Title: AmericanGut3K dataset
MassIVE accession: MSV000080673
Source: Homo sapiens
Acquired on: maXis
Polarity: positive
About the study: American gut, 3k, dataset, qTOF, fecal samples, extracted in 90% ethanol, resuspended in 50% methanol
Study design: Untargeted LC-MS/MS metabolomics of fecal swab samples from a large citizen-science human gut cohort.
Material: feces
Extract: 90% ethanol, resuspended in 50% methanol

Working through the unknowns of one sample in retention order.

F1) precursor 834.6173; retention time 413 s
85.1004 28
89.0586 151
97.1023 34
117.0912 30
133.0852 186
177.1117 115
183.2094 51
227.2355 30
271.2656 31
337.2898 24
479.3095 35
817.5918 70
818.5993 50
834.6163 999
Ion formula probably C41H88NO15+. (p = 0.68).
Assigned peaks: m/z 834.6163 C41H88NO15+ precursor | m/z 817.5918 C41H85O15+ | m/z 337.2898 C25H37+ | m/z 227.2355 C15H31O+ | m/z 183.2094 C13H27+ | m/z 177.1117 C8H17O4+ | m/z 133.0852 C6H13O3+ | m/z 117.0912 C6H13O2+ | m/z 89.0586 C4H9O2+ | m/z 85.1004 C6H13+
Possible structures for C41H84O15 [M+NH4]+ (probability): CCCCCCCCCCCCCOCCOCCOCCOCCOCCOCCOCCOCCOCCOCCOCCOCCOCCOCCO 32% | CC(C)CCCCCCCCCCOCCOCCOCCOCCOCCOCCOCCOCCOCCOCCOCCOCCOCCOCCO 5% | other 63%

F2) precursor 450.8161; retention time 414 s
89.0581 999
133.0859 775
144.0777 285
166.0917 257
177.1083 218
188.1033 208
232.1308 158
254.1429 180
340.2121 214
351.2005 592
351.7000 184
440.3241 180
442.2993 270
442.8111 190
Low-mass fragments fit 133.0859 C6H13O3+.

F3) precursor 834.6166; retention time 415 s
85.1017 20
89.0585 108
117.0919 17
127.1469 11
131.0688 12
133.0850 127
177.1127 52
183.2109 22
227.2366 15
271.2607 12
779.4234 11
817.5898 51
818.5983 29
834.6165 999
[M+NH4]+ of C41H84O15; a weak lead is CCCCCCCCCCCCCOCCOCCOCCOCCOCCOCCOCCOCCOCCOCCOCCOCCOCCOCCO or something close to it. (p = 0.50).
Assigned peaks: m/z 834.6165 C41H88NO15+ precursor | m/z 817.5898 C41H85O15+ | m/z 227.2366 C15H31O+ | m/z 183.2109 C13H27+ | m/z 177.1127 C8H17O4+ | m/z 133.0850 C6H13O3+ | m/z 127.1469 C9H19+ | m/z 89.0585 C4H9O2+ | m/z 85.1017 C6H13+
Possible structures for C41H84O15 [M+NH4]+ (probability): CCCCCCCCCCCCCOCCOCCOCCOCCOCCOCCOCCOCCOCCOCCOCCOCCOCCOCCO 37% | CC(C)CCCCCCCCCCOCCOCCOCCOCCOCCOCCOCCOCCOCCOCCOCCOCCOCCOCCO 5% | other 58%

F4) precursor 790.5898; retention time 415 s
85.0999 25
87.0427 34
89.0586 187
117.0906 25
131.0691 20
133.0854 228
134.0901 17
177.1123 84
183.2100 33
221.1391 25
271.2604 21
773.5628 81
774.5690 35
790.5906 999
Ion C39H84NO14+, likely [M+NH4]+ of C39H80O14; structure open. Likely class: Organooxygen compounds. (p = 0.90).
Assigned peaks: m/z 790.5906 C39H84NO14+ precursor | m/z 773.5628 C39H81O14+ | m/z 221.1391 C10H21O5+ | m/z 183.2100 C13H27+ | m/z 177.1123 C8H17O4+ | m/z 133.0854 C6H13O3+ | m/z 131.0691 C6H11O3+ | m/z 117.0906 C6H13O2+ | m/z 89.0586 C4H9O2+
Possible structures for C39H80O14 [M+NH4]+ (probability): CCCCCCCCCCCCCOCCOCCOCCOCCOCCOCCOCCOCCOCCOCCOCCOCCOCCO 37% | CC(C)CCCCCCCCCCOCCOCCOCCOCCOCCOCCOCCOCCOCCOCCOCCOCCOCCO 6% | other 57%

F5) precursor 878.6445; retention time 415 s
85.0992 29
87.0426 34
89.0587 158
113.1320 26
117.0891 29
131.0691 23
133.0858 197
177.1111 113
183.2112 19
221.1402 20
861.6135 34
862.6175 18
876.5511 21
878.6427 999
Ion formula probably C43H92NO16+. (p = 0.71).
Assigned peaks: m/z 878.6427 C43H92NO16+ precursor | m/z 861.6135 C43H89O16+ | m/z 221.1402 C13H19NO2+• | m/z 183.2112 C13H27+ | m/z 177.1111 C8H17O4+ | m/z 133.0858 C6H13O3+ | m/z 131.0691 C6H11O3+ | m/z 113.1320 C8H17+ | m/z 89.0587 C4H9O2+
Possible structures for C43H88O16 [M+NH4]+ (probability): CCCCCCCCCCCCCOCCOCCOCCOCCOCCOCCOCCOCCOCCOCCOCCOCCOCCOCCOCCO 36% | CC(C)CCCCCCCCCCOCCOCCOCCOCCOCCOCCOCCOCCOCCOCCOCCOCCOCCOCCOCCO 7% | other 57%

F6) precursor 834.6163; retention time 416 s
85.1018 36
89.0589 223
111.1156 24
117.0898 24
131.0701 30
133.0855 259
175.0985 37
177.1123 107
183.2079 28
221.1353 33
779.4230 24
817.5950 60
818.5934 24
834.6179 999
[M+NH4]+ of C41H84O15; a weak lead is CCCCCCCCCCCCCOCCOCCOCCOCCOCCOCCOCCOCCOCCOCCOCCOCCOCCOCCO or something close to it. Likely class: Organooxygen compounds. (p = 0.50).
Assigned peaks: m/z 834.6179 C41H88NO15+ precursor | m/z 177.1123 C8H17O4+ | m/z 175.0985 C11H13NO+• | m/z 133.0855 C6H13O3+ | m/z 131.0701 C6H11O3+ | m/z 117.0898 C6H13O2+ | m/z 111.1156 C8H15+ | m/z 89.0589 C4H9O2+ | m/z 85.1018 C6H13+
Possible structures for C41H84O15 [M+NH4]+ (probability): CCCCCCCCCCCCCOCCOCCOCCOCCOCCOCCOCCOCCOCCOCCOCCOCCOCCOCCO 37% | CC(C)CCCCCCCCCCOCCOCCOCCOCCOCCOCCOCCOCCOCCOCCOCCOCCOCCOCCO 5% | other 58%

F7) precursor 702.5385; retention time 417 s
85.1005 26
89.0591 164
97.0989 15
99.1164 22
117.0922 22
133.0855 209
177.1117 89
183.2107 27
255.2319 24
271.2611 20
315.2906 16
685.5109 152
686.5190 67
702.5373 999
[M+NH4]+ of C35H72O12; a weak lead is CCCCCCCCCCCCCOCCOCCOCCOCCOCCOCCOCCOCCOCCOCCOCCO or something close to it. (p = 0.52).
Assigned peaks: m/z 702.5373 C35H76NO12+ precursor | m/z 685.5109 C35H73O12+ | m/z 271.2611 C17H35O2+ | m/z 255.2319 C16H31O2+ | m/z 183.2107 C13H27+ | m/z 177.1117 C8H17O4+ | m/z 133.0855 C6H13O3+ | m/z 99.1164 C7H15+ | m/z 89.0591 C4H9O2+ | m/z 85.1005 C6H13+
Possible structures for C35H72O12 [M+NH4]+ (probability): CCCCCCCCCCCCCOCCOCCOCCOCCOCCOCCOCCOCCOCCOCCOCCO 41% | CC(C)CCCCCCCCCCOCCOCCOCCOCCOCCOCCOCCOCCOCCOCCOCCO 7% | other 52%

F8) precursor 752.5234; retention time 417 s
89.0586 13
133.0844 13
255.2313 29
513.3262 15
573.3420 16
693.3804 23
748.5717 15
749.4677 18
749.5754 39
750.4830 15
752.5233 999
Ion formula probably C42H75NO8P+. A better scan would help confirm this.
